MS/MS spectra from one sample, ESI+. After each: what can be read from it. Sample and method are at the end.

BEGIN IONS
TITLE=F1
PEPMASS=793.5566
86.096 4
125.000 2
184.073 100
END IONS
[M+H]+ of C45H78NO8P; a weak lead is PE-NMe2(20:5(5Z,8Z,11Z,14Z,17Z)/18:1(11Z)), CCC=CCC=CCC=CCC=CCC=CCCCC(=O)OCC(COP(=O)(O)OCCN(C)C)OC(=O)CCCCCCCCCC=CCCCCCC or something close to it. Class: Glycerophospholipids. The selected precursor is its M+1 isotope peak. Retention time: 608 s. CE 30.

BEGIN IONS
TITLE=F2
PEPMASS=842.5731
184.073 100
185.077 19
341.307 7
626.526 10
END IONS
Ion formula probably C45H82N2O10P+. The spectrum may be mixed. Retention time: 608 s. CE 30.

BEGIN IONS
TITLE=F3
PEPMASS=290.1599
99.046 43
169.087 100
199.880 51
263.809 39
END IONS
Ion formula probably C13H24NO6+. A better scan would help confirm this. Some main peaks are unassigned, so the spectrum may be mixed. Retention time: 608 s. CE 30.

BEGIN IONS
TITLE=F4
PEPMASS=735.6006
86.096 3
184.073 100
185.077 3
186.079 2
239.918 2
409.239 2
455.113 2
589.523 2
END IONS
Tentatively the lipid SM 35:0;O3 (C40H83N2O7P, [M+H]+). Retention time: 608 s. CE 30.
Fragment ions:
184.073 C5H15NO4P+

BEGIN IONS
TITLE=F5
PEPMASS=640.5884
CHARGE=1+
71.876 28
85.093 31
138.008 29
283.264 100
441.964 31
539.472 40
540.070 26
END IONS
Ion formula C39H78NO5+; adduct and structure open. A better scan would help confirm this. Some main peaks are unassigned, so the spectrum may be mixed. Retention time: 609 s. CE 30.

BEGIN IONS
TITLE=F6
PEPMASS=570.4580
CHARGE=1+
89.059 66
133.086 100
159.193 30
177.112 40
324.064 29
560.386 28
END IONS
Ion C29H64NO9+, likely [M+NH4]+ of C29H60O9; structure open. Class: Organooxygen compounds. Retention time: 609 s. CE 30.
Fragment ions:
89.059 C4H9O2+
133.086 C6H13O3+
177.112 C8H17O4+
Possible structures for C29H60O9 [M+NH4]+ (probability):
CCCCCCCCCCCCCOCCOCCOCCOCCOCCOCCOCCOCCO (30%)
CC(C)CCCCCCCCCCOCCOCCOCCOCCOCCOCCOCCOCCO (5%)
CCCCCCCCCCCCOCC(C)OCCOCCOCCOCCOCCOCCOCCO (4%)
other (61%)

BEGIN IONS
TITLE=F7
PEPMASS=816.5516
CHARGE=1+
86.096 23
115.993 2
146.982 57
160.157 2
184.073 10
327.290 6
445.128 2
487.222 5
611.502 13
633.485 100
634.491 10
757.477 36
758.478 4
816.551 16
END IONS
Ion C45H80NNaO8P+, likely [M+Na]+ of C45H80NO8P; structure open. Retention time: 610 s. CE 30.
Fragment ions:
86.096 C5H12N+
146.982 C2H5NaO4P+
327.290 C20H39O3+
487.222 C25H37NaO6P+
757.477 C42H71NaO8P+ (loss of C3H9N)
816.551 precursor

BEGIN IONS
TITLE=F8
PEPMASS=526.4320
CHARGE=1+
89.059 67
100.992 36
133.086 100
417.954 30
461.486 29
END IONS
Ion C27H60NO8+, likely [M+NH4]+ of C27H56O8; structure open. Class: Organooxygen compounds. A better scan would help confirm this. Retention time: 610 s. CE 30.
Possible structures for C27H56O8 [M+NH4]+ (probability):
CCCCCCCCCCCCCOCCOCCOCCOCCOCCOCCOCCO (22%)
CC(C)CCCCCCCCCCOCCOCCOCCOCCOCCOCCOCCO (6%)
CCCCCCCCCCCC(C)OCCOCCOCCOCCOCCOCCOCCO (in silico) (3%)
other (69%)

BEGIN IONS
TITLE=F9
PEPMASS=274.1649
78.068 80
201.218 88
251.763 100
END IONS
Ion formula probably C13H24NO5+. A better scan would help confirm this. Retention time: 610 s. CE 30.

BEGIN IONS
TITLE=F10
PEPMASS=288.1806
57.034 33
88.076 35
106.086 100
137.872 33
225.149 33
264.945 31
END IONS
Ion C14H26NO5+, likely [M+H]+ of C14H25NO5; structure open. A better scan would help confirm this. The spectrum may be mixed. Retention time: 610 s. CE 30.
Fragment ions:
57.034 C3H5O+
88.076 C4H10NO+
106.086 C4H12NO2+
Possible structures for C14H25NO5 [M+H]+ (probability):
O=C(O)CC1(CC(=O)N(CCO)CCO)CCCCC1 (28%)
other (72%)

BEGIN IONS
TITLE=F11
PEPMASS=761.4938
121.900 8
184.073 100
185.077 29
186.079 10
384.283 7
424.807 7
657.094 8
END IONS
Ion formula C41H72NNaO8P+; adduct and structure open. Class: Glycerophospholipids. The selected precursor is its M+1 isotope peak. Retention time: 610 s. CE 30.

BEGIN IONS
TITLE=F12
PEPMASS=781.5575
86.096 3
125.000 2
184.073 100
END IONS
Likely the lipid PC 36:5 (C44H78NO8P, [M+H]+). The selected precursor is its M+1 isotope peak. Retention time: 611 s. CE 30.

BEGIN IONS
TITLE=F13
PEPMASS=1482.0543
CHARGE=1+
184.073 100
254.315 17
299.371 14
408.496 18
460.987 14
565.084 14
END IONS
Ion formula probably C80H152N2NaO16P2+. Retention time: 611 s. CE 30.

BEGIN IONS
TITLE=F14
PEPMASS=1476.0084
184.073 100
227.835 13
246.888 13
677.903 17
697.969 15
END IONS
Likely the lipid PE 36:5 (C41H72NO8P, [2M+H]+). This ion alone may not settle the call. Retention time: 612 s. CE 30.
Fragment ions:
184.073 C5H15NO4P+

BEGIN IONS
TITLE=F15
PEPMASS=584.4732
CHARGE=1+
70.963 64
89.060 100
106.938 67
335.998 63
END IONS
Ion formula probably C30H66NO9+. A better scan would help confirm this. Some main peaks are unassigned, so the spectrum may be mixed. Retention time: 612 s. CE 30.

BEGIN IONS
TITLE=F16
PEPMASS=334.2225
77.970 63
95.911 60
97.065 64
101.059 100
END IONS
Ion formula probably C16H32NO6+. The spectrum may be mixed. Retention time: 612 s. CE 30.
Fragment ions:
97.065 C6H9O+
101.059 C5H9O2+

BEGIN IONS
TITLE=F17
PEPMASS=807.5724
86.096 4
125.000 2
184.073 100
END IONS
Likely the lipid PC 38:6 (C46H80NO8P, [M+H]+). The selected precursor is its M+1 isotope peak. Retention time: 613 s. CE 30.

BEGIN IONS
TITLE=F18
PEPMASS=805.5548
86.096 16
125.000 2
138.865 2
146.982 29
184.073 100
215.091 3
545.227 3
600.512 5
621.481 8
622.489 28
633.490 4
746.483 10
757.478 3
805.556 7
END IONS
Ion formula C44H80NNaO8P+; adduct and structure open. Class: Glycerophospholipids. The selected precursor is its M+1 isotope peak. Retention time: 613 s. CE 30.

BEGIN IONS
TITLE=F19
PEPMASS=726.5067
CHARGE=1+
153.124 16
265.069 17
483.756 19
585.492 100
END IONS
Ion formula C40H73NO8P+; adduct and structure open. A better scan would help confirm this. Retention time: 613 s. CE 30.

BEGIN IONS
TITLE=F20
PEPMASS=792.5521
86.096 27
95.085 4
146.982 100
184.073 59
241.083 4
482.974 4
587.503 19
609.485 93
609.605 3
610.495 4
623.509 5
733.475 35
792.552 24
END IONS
Ion formula probably C43H80NNaO8P+. Retention time: 614 s. CE 30.
Fragment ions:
86.096 C5H12N+
146.982 C2H5NaO4P+
587.503 C38H67O4+
733.475 C40H71NaO8P+ (loss of C3H9N)
792.552 precursor

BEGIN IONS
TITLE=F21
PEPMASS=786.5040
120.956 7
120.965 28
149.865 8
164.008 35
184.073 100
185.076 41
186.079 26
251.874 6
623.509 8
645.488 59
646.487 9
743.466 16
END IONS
Ion formula probably C43H74NNaO8P+. Class: Glycerophospholipids. Retention time: 614 s. CE 30.
Fragment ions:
164.008 C2H8NNaO4P+
645.488 C39H68NO4P+•

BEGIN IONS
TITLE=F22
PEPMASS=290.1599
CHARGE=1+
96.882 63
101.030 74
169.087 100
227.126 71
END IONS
Ion formula probably C13H24NO6+. A better scan would help confirm this. Retention time: 614 s. CE 30.

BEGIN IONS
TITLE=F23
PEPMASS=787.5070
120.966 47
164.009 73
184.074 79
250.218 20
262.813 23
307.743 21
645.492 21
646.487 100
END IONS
Ion formula probably C43H74NNaO8P+. The selected precursor is its M+1 isotope peak. Retention time: 614 s. CE 30.

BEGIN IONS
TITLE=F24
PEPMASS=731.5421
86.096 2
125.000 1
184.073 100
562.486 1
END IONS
Tentatively the lipid PC 32:2 (C40H76NO8P, [M+H]+). The selected precursor is its M+1 isotope peak. Retention time: 614 s. CE 30.

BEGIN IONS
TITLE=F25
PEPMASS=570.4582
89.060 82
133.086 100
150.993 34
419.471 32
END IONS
Ion C29H64NO9+, likely [M+NH4]+ of C29H60O9; structure open. Class: Organooxygen compounds. A better scan would help confirm this. Retention time: 614 s. CE 30.
Fragment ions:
89.060 C4H9O2+
133.086 C6H13O3+
Possible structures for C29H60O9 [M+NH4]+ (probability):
CCCCCCCCCCCCCOCCOCCOCCOCCOCCOCCOCCOCCO (29%)
CC(C)CCCCCCCCCCOCCOCCOCCOCCOCCOCCOCCOCCO (4%)
CCCCCCCCCCCCOCC(C)OCCOCCOCCOCCOCCOCCOCCO (3%)
other (64%)

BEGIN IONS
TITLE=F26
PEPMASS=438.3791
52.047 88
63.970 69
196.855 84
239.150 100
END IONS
Ion formula probably C23H52NO6+. A better scan would help confirm this. Some main peaks are unassigned, so the spectrum may be mixed. Retention time: 615 s. CE 30.

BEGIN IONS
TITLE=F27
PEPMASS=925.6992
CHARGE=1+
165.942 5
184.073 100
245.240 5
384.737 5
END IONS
Likely the lipid PC 44:5;O (C52H94NO9P, [M+NH4]+). Retention time: 615 s. CE 30.
Fragment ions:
184.073 C5H15NO4P+

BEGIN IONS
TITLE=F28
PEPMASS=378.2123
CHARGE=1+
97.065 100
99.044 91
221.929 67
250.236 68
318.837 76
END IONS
Ion formula C17H32NO8+; adduct and structure open. A better scan would help confirm this. Retention time: 616 s. CE 30.

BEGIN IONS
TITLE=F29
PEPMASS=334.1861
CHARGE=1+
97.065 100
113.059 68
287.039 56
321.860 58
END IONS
Ion formula C15H28NO7+; adduct and structure open. A better scan would help confirm this. Retention time: 616 s. CE 30.
Fragment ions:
97.065 C6H9O+
113.059 C6H9O2+

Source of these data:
Species: Caenorhabditis elegans
Mass spectrometer: Thermo Orbitrap ID-X Tribrid
Sample: genotype: wild type; material: whole worms (day 1 adults); time: day 1 adult; method: positive mode lipidomics, C18; medium: NGM plates with OP50, 51 mM NaCl; sample source: C.Elegans tissue
Title: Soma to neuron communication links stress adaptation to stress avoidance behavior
